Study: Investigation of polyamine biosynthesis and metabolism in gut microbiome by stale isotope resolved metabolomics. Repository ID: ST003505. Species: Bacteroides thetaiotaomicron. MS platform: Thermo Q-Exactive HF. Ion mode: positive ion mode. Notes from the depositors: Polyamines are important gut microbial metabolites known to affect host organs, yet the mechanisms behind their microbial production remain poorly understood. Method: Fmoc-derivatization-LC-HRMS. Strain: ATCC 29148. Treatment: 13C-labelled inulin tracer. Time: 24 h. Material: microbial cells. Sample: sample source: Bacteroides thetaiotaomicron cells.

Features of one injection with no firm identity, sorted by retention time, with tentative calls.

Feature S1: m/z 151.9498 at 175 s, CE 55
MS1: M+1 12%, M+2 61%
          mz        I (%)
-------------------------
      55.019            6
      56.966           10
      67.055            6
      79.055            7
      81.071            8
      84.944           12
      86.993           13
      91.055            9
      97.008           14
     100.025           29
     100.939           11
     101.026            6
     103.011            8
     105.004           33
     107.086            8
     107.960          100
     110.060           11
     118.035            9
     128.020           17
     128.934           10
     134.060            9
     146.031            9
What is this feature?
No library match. Formula: undetermined. Losses from the precursor: CO2 to 107.960.

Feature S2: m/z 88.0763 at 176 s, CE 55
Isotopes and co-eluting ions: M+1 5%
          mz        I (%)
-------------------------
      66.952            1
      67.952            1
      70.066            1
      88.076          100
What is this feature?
Ion formula probably C4H10NO+.

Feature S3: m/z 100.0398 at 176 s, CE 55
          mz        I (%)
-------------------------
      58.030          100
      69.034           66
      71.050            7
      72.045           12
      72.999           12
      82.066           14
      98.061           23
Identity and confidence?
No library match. Formula: undetermined. Losses from the precursor: C2H2O to 58.030. The spectrum may be mixed.

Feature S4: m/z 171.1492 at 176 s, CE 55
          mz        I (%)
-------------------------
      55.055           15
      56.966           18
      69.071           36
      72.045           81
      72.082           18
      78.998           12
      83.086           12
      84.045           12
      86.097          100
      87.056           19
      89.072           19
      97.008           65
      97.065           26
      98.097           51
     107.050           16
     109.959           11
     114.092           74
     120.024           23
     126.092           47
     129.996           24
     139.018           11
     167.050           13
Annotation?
Ion C9H19N2O+, likely [M+H]+ of C9H18N2O; structure open. Confidence 0.78. The spectrum may be mixed.

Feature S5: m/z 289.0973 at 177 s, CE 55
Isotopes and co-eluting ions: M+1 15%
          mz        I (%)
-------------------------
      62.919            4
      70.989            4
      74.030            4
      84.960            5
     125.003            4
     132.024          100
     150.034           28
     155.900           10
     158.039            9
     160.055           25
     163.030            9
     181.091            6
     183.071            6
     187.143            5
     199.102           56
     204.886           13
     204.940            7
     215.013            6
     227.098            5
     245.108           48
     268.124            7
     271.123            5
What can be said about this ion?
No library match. Formula: undetermined. Losses from the precursor: CO2 to 245.108, C5H7NO3 to 160.055.

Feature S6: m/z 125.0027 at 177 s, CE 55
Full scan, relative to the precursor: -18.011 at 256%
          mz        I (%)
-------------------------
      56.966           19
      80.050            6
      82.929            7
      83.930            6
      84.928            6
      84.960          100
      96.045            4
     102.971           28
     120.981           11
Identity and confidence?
Likely inorganic or metal-containing ion. Confidence 0.80.

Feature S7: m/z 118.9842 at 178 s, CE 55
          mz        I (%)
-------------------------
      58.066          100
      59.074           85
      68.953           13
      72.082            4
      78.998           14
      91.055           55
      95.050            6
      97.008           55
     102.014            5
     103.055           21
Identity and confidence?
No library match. Formula: undetermined.

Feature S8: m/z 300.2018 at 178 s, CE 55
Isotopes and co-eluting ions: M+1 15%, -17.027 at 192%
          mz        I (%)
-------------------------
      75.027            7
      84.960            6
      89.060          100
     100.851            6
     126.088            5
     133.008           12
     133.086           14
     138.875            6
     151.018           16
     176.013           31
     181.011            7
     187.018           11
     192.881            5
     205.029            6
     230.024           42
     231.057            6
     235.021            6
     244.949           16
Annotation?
Ion formula probably C12H30NO7+. The call may need more than this one scan.
